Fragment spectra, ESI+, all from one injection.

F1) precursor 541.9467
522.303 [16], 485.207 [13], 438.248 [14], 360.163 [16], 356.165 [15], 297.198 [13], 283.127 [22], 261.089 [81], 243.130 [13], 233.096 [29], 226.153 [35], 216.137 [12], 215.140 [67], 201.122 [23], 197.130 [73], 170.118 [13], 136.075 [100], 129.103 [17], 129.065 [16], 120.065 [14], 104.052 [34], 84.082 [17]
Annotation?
Fragments with one fitting formula: 129.103 C6H13N2O+, 129.065 C5H9N2O2+, 84.082 C5H10N+. Possible markers: 84.082 (lysine or pipecolate immonium). No formula scored well. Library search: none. Eluted at 3.1 min.

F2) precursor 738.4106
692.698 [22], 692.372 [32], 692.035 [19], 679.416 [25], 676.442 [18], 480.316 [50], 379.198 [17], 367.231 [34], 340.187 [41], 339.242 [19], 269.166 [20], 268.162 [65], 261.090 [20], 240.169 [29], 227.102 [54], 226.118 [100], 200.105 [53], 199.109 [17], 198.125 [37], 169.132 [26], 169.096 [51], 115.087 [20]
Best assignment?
Mass differences fit C2H6O to 692.372. Fragments with one fitting formula: 115.087 C5H11N2O+. No formula scored well. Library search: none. Eluted at 3.7 min.

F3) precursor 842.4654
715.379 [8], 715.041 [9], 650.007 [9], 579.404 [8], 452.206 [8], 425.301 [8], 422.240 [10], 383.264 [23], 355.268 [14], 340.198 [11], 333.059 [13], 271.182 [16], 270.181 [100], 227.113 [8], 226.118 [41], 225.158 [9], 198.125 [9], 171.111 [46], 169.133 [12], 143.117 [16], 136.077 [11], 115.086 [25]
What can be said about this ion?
Fragments with one fitting formula: 136.077 C8H10NO+, 115.086 C5H11N2O+. No formula scored well. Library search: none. Eluted at 3.9 min.

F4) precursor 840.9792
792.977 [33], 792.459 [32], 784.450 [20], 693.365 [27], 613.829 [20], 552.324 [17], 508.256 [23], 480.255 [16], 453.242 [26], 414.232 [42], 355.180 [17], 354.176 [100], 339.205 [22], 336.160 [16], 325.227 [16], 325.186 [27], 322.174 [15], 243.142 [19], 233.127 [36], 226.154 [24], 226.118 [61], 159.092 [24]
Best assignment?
Mass differences fit CH4S to 792.977. No formula scored well. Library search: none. Eluted at 4.1 min.

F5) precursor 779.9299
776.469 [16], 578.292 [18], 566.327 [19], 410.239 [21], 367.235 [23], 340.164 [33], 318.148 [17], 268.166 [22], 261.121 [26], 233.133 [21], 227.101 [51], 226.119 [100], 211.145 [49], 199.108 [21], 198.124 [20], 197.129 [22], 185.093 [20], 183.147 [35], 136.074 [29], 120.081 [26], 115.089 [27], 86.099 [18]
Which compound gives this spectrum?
Fragments with one fitting formula: 120.081 C8H10N+. Possible markers: 120.081 (phenylalanine immonium). No formula scored well. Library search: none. Eluted at 4.7 min.

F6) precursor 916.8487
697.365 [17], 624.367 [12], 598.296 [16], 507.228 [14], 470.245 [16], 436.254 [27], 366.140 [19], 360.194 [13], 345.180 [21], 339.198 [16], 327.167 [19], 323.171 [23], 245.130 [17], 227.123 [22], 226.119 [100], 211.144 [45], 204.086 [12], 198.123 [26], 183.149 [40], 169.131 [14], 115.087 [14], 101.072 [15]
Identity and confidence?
Fragments with one fitting formula: 115.087 C5H11N2O+, 101.072 C4H9N2O+. No formula scored well. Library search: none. Eluted at 4.9 min.

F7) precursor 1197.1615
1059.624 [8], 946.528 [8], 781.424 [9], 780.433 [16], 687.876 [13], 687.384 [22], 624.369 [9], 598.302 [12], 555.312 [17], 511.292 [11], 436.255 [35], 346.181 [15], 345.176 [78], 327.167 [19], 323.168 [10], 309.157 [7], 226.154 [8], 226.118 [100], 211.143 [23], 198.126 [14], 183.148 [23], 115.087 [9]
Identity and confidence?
Fragments with one fitting formula: 115.087 C5H11N2O+. No formula scored well. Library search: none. Eluted at 4.9 min.

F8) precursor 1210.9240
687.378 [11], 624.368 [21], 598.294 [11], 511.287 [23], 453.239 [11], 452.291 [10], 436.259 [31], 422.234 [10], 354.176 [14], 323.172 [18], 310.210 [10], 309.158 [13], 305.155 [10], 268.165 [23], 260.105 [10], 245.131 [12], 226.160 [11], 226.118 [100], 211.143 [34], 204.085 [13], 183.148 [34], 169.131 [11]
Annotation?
No formula scored well. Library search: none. Eluted at 4.9 min.

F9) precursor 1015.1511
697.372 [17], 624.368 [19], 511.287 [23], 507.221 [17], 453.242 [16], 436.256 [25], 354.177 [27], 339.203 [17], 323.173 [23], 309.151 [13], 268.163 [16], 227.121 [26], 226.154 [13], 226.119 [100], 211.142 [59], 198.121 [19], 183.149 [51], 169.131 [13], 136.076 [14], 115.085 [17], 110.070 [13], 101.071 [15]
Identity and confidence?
Fragments with one fitting formula: 136.076 C8H10NO+, 101.071 C4H9N2O+. No formula scored well. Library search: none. Eluted at 5.1 min.

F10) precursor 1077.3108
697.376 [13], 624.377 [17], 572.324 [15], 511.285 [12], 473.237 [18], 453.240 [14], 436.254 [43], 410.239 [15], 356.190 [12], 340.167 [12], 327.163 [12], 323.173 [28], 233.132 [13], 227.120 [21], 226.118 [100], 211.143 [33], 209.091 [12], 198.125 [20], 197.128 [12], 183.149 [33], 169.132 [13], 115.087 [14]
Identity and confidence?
Fragments with one fitting formula: 115.087 C5H11N2O+. No formula scored well. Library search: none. Eluted at 5.3 min.

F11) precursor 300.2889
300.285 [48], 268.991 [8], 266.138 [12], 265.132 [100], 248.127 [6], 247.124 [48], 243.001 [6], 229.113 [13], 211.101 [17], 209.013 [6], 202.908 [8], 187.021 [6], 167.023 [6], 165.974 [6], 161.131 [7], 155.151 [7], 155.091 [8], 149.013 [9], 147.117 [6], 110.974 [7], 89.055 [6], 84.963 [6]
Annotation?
Ion formula probably C18H38NO2+. Much of the strong signal is not assigned to this ion. Eluted at 6.1 min.

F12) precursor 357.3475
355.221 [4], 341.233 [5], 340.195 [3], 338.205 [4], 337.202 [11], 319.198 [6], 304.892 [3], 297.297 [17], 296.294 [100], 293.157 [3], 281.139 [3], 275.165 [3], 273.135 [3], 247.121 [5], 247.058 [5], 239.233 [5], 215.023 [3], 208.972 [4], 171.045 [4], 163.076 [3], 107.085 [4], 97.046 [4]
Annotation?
[M+H]+ of C21H44N2O2; a weak lead is 3-(hexadecanoylamino)-N,N-dimethylpropan-1-amine oxide, CCCCCCCCCCCCCCCC(=O)NCCC[N+](C)(C)[O-] or something close to it. This scan alone may not settle the call. Confidence 0.55. Eluted at 6.8 min.
Possible structures for C21H44N2O2 [M+H]+ (probability): 3-(hexadecanoylamino)-N,N-dimethylpropan-1-amine oxide, CCCCCCCCCCCCCCCC(=O)NCCC[N+](C)(C)[O-] (0.55) | something else (0.45)

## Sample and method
Species: Homo sapiens
Mass spectrometer: maXis
This injection: method: positive ESI, C18 RP-UPLC, maXis Impact, 10 uL injection; extract: methanol-water (4:1); clinical group: healthy; material: breast milk
Accession: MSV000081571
